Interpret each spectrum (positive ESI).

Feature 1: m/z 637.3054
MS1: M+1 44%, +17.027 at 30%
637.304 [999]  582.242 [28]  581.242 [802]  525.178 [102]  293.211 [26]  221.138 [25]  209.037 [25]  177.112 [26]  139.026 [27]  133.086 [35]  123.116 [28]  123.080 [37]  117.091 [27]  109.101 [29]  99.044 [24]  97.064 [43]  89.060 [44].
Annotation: Mass differences fit C4H8 to 581.242. Low-mass fragments fit 97.064 C6H9O+, 89.060 C4H9O2+. Eluted at 15.4 min. CE 20.

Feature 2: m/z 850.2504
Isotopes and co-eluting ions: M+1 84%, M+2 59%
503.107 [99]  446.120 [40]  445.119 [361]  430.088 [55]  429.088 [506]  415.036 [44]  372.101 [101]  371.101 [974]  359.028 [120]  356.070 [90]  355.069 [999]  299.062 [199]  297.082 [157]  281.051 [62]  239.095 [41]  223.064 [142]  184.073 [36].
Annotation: Reads as siloxane background ion. Confidence 0.95. Eluted at 15.4 min. CE 20.

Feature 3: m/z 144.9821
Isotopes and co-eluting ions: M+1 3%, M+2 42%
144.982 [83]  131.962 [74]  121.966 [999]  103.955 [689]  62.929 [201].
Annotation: Reads as inorganic or metal-containing ion. Confidence 0.80. Eluted at 15.4 min. CE 20.

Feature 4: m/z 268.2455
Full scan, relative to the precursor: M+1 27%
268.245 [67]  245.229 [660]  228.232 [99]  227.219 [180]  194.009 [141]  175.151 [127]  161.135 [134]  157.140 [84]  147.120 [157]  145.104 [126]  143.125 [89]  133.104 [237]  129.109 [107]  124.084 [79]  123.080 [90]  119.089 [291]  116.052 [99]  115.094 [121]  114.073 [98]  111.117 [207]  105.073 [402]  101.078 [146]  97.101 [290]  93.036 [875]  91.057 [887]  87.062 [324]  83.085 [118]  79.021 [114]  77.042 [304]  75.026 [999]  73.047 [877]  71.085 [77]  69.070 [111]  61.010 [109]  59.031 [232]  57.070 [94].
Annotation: Low-mass fragments fit 57.070 C4H9+. Eluted at 15.4 min. CE 20.

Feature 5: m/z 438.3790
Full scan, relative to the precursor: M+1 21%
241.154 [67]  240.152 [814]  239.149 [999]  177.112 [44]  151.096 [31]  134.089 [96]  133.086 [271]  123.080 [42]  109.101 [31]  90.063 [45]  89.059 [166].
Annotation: Likely formula C23H48O6 ([M+NH4]+, ion C23H52NO6+). Likely class: Organooxygen compounds. Confidence 0.89. Eluted at 15.4 min. CE 20.
Peaks: 123.080 = C8H11O+; 239.149 = C10H23O6+
Chance of each structure for C23H48O6 [M+NH4]+: 2-[2-[2-[2-(2-tridecoxyethoxy)ethoxy]ethoxy]ethoxy]ethanol, CCCCCCCCCCCCCOCCOCCOCCOCCOCCO: 0.16; CCCCCCCCCCCC(C)OCCOCCOCCOCCOCCO (in silico): 0.12; not listed: 0.72

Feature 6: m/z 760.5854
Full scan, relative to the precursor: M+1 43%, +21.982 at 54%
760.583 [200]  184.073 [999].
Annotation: Likely formula C42H82NO8P ([M+H]+, ion C42H83NO8P+). Likely class: Glycerophospholipids. Confidence 0.91. Eluted at 15.4 min. CE 20.
Peaks: 184.073 = C5H15NO4P+; 760.583 = precursor

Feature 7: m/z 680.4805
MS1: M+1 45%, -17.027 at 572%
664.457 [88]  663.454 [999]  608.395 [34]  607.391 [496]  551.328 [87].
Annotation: [M+NH4]+ of C42H63O4P, probably Tris(2,4-di-tert-butylphenyl)phosphate, CC(C)(C)c1ccc(OP(=O)(Oc2ccc(C(C)(C)C)cc2C(C)(C)C)Oc2ccc(C(C)(C)C)cc2C(C)(C)C)c(C(C)(C)C)c1. Likely class: Organic phosphoric acids and derivatives. Another ion of the same compound would help confirm this. Confidence 0.73. Eluted at 15.4 min. CE 20.
Peaks: 551.328 = C34H48O4P+; 607.391 = C38H56O4P+ loss of C4H11N; 663.454 = C42H64O4P+ loss of NH3

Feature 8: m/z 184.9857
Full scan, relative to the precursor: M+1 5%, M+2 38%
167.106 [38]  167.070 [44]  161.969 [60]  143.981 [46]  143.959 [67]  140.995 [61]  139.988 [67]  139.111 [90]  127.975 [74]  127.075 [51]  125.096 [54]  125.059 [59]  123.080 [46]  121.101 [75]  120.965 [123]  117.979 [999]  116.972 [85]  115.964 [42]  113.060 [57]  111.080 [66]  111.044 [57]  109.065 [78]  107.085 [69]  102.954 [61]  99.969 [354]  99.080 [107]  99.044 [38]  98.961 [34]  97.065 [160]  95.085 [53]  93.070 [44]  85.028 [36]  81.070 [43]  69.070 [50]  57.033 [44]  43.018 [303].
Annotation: Reads as inorganic or metal-containing ion. This scan alone may not settle the call. Confidence 0.78. Eluted at 15.4 min. CE 20.

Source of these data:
Species: Homo sapiens
Instrument: Thermo Orbitrap Fusion Lumos Tribrid
Sample: material: CAR-T cells; method: reversed-phase positive mode; health: leukemia, short-term responder to CD19 CAR T therapy; treatment: untreated control; outcome: Short term responders
Title: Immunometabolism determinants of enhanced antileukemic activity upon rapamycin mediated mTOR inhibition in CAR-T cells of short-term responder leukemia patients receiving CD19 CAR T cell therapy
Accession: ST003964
